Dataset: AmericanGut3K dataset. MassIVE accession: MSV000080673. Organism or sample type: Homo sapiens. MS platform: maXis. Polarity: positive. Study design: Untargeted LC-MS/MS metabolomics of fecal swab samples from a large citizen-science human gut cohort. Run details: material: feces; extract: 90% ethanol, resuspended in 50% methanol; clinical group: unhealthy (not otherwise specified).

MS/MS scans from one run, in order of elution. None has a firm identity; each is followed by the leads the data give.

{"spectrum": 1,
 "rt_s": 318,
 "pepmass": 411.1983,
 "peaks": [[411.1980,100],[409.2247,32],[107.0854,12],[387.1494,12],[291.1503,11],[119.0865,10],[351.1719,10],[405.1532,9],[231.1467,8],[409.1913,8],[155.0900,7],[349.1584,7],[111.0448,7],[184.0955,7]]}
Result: Ion formula probably C19H32NaO8+. A better scan would help confirm this.

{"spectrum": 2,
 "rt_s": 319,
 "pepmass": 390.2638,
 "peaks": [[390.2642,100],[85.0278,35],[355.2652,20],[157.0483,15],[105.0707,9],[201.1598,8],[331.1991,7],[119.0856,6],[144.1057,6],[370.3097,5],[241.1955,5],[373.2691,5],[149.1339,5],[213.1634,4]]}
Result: Ion formula C23H36NO4+; adduct and structure open.

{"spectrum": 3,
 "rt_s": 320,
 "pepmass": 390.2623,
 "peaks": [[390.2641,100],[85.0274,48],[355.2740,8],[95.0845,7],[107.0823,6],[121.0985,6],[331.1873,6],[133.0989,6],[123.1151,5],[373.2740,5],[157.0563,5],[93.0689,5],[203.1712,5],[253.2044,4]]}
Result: Ion formula C23H36NO4+; adduct and structure open. A better scan would help confirm this.
Fragment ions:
- 390.2641 = C23H36NO4+ (precursor)
- 95.0845 = C7H11+
- 93.0689 = C7H9+
- 85.0274 = C4H5O2+

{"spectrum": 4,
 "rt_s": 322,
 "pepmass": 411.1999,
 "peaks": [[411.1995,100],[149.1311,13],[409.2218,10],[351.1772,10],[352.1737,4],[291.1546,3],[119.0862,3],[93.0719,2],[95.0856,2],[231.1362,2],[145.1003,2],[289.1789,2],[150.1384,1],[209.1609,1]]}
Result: Ion formula C19H32NaO8+; adduct and structure open. A better scan would help confirm this.

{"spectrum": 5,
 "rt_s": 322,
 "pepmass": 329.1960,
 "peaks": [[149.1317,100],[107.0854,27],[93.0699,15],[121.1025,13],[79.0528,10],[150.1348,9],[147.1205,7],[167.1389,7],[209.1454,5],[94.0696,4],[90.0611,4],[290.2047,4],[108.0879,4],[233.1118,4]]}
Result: Ion formula probably C17H29O6+. A better scan would help confirm this.
Fragment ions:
- 149.1317 = C11H17+
- 107.0854 = C8H11+
- 93.0699 = C7H9+

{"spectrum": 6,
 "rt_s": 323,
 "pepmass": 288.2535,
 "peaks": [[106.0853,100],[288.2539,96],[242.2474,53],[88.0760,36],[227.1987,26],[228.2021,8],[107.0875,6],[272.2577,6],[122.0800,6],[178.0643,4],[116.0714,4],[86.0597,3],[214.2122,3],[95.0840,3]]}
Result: Likely Lauryl diethanolamide, CCCCCCCCCCCC(=O)N(CCO)CCO or a close isomer (C16H33NO3, [M+H]+). Class: Fatty Acyls.
Fragment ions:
- 288.2539 = C16H34NO3+ (precursor)
- 242.2474 = C15H32NO+ loss of CH2O2
- 227.1987 = C14H27O2+ loss of C2H7NO
- 122.0800 = C4H12NO3+
- 106.0853 = C4H12NO2+
- 88.0760 = C4H10NO+
Ranked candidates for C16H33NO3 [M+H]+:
- Lauryl diethanolamide, CCCCCCCCCCCC(=O)N(CCO)CCO: 80%
- not listed: 20%

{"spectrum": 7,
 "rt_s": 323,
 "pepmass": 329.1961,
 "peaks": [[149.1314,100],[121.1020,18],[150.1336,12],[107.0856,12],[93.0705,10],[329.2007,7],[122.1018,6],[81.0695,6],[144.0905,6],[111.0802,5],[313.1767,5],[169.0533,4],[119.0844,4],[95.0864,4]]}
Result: C17H29O6+; most likely C17H28O6 as [M+H]+. No structure assigned. A better scan would help confirm this.
Fragment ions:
- 149.1314 = C11H17+
- 111.0802 = C7H11O+
- 107.0856 = C8H11+
- 93.0705 = C7H9+
- 81.0695 = C6H9+

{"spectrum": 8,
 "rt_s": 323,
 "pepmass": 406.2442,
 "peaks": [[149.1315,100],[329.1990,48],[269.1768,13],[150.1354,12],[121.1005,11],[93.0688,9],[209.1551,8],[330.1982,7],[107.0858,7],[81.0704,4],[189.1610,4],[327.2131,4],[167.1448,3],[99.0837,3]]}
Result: Ion formula probably C19H36NO8+. A better scan would help confirm this.
Fragment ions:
- 269.1768 = C18H23NO+•
- 149.1315 = C11H17+
- 121.1005 = C9H13+
- 107.0858 = C8H11+
- 93.0688 = C7H9+
- 81.0704 = C6H9+

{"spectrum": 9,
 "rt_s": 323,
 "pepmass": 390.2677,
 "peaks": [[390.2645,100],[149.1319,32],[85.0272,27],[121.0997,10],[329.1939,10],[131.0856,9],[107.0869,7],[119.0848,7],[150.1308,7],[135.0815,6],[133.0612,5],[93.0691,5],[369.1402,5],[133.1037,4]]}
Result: Ion formula probably C20H40NO4S+.

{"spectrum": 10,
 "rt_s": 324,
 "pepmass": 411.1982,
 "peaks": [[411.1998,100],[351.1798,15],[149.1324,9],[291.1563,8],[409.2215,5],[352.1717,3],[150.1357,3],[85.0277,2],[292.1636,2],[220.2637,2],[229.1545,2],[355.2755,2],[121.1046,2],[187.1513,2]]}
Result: Ion formula probably C19H32NaO8+.
Fragment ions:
- 411.1998 = C19H32NaO8+ (precursor)
- 351.1798 = C19H27O6+ loss of H5NaO2
- 291.1563 = C15H24NaO4+
- 229.1545 = C14H22NaO+
- 149.1324 = C11H17+
- 85.0277 = C4H5O2+

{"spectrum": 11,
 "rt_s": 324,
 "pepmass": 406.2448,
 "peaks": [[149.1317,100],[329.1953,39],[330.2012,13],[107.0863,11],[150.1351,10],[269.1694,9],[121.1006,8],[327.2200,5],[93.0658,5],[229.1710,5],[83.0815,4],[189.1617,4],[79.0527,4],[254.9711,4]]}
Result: Ion formula probably C19H36NO8+. A better scan would help confirm this.
Fragment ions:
- 329.1953 = C17H29O6+ loss of C2H7NO2
- 149.1317 = C11H17+
- 121.1006 = C9H13+

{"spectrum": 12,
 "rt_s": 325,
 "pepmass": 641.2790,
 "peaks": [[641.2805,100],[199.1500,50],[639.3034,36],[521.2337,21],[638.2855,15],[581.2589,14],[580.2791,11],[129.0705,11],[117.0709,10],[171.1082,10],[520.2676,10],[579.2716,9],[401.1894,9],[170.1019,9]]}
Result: Precursor loses C2H4O2 to 581.2589.

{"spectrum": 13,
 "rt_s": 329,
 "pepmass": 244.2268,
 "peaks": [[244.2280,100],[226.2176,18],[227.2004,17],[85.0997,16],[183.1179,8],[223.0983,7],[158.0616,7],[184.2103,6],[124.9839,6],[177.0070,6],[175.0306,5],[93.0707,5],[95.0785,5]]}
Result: Ion formula probably C14H30NO2+.

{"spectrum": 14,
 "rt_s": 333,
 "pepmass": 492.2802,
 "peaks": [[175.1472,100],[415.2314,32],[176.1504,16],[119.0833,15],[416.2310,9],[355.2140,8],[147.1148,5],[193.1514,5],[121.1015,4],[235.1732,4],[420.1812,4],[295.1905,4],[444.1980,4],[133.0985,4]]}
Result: C23H42NO10+; most likely C23H38O10 as [M+NH4]+. No structure assigned. A better scan would help confirm this.
Fragment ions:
- 415.2314 = C21H35O8+ loss of C2H7NO2
- 175.1472 = C13H19+
- 121.1015 = C9H13+

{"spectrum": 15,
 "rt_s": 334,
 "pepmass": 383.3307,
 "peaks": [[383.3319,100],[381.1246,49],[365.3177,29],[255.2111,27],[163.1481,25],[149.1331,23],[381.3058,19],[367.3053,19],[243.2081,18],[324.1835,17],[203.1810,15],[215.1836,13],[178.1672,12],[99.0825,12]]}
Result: Ion formula probably C27H43O+.
